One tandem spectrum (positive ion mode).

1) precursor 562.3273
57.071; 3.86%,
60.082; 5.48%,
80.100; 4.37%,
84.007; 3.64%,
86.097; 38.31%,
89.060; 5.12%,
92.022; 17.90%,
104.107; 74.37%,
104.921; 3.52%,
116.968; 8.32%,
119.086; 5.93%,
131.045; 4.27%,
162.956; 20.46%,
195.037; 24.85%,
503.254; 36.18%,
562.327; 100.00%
Main product ions: 104.107 C5H14NO+, 86.097 C5H12N+. Likely the lipid LPC 18:0 (C26H54NO7P, [M+K]+). Eluted at 291 s.

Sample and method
Instrument: Q-Exactive MS
Study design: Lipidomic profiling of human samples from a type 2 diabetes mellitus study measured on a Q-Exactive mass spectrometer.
Sample metadata: run type: pooled QC
Project: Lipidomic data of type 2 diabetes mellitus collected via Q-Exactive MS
